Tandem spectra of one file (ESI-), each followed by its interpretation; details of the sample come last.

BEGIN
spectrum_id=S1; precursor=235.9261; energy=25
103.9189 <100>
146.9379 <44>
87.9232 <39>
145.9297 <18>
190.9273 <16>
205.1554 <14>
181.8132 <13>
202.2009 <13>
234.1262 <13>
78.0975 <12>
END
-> Likely inorganic or metal-containing ion. (p = 0.80). RT = 14.9 min

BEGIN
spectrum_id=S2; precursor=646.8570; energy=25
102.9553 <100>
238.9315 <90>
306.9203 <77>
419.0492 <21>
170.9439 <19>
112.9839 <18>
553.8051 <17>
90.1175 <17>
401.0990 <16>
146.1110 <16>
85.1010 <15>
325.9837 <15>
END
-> Likely inorganic or metal-containing ion. (p = 0.80). RT = 15.0 min

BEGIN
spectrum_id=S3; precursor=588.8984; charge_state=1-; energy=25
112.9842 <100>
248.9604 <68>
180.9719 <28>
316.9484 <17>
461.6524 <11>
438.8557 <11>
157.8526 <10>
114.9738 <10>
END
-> Likely inorganic or metal-containing ion. (p = 0.80). RT = 15.0 min

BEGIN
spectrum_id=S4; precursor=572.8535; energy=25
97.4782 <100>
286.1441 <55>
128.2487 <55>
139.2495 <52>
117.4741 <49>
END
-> Likely inorganic or metal-containing ion. A better scan would help confirm this. (p = 0.78). RT = 15.0 min

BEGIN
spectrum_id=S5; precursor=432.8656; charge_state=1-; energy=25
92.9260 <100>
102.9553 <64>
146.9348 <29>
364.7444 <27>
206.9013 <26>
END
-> Likely inorganic or metal-containing ion. (p = 0.65). RT = 15.0 min

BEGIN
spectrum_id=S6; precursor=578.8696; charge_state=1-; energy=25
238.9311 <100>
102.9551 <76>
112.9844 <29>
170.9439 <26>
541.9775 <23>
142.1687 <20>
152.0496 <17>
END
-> Likely inorganic or metal-containing ion. (p = 0.80). RT = 15.1 min

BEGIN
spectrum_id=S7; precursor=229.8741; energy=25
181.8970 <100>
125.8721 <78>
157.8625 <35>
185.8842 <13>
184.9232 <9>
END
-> Likely inorganic or metal-containing ion. (p = 0.80). RT = 15.1 min

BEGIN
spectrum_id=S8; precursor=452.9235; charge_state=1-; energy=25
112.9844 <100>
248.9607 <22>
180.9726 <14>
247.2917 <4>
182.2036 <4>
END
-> Likely inorganic or metal-containing ion. (p = 0.80). RT = 15.1 min

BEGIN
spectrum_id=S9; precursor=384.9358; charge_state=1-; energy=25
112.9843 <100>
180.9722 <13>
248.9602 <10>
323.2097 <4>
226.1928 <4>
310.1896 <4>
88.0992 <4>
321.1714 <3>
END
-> Probably not a sample metabolite as such: salt cluster ion, C6O6F9Na2-. (p = 0.96). RT = 15.1 min

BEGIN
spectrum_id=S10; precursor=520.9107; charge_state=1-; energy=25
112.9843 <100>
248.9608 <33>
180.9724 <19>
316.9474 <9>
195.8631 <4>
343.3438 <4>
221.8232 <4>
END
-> Likely inorganic or metal-containing ion. (p = 0.80). RT = 15.1 min

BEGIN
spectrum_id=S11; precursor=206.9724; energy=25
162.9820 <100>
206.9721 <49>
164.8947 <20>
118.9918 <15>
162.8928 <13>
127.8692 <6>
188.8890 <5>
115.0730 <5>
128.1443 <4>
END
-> Likely inorganic or metal-containing ion. (p = 0.80). RT = 15.1 min

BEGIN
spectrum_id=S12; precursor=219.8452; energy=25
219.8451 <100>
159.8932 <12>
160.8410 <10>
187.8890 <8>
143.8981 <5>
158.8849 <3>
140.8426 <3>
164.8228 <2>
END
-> Likely inorganic or metal-containing ion. (p = 0.80). RT = 15.1 min

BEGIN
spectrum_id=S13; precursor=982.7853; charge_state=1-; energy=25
281.2485 <100> <C18H33O2->
982.7797 <33> <C57H109NO9P- (precursor)>
283.2641 <29> <C18H35O2->
552.1337 <11>
117.9809 <8>
88.9959 <8>
END
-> Tentatively CCCCCCCCC=CCCCCCCCC(=O)OCC(COP(=O)(O)OCCNC(=O)CCCCC)OC(=O)CCCCCCCCCCCCCCCCCCCCCCCCCCC or a related isomer (C57H110NO9P, [M-H]-). (p = 0.51). RT = 15.1 min

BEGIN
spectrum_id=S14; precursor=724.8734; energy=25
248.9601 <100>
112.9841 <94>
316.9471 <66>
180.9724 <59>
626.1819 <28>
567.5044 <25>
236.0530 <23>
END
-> Probably not a sample metabolite as such: salt cluster ion, C11H7O18F6Na8-. (p = 0.87). RT = 15.1 min

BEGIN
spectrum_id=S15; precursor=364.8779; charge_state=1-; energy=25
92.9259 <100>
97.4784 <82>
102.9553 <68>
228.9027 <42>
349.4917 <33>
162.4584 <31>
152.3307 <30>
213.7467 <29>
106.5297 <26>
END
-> Likely inorganic or metal-containing ion. A better scan would help confirm this. (p = 0.78). RT = 15.1 min

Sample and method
Species: Homo sapiens
Instrument: Thermo Q Exactive Orbitrap
Method: negative ion mode
Material: renal cancer cells
Extract: methanol-chloroform lipid extraction
Medium: DMEM with 10% fetal bovine serum
Strain: RCC4
Genotype: STBD1 knockdown (shSTBD1)
Project: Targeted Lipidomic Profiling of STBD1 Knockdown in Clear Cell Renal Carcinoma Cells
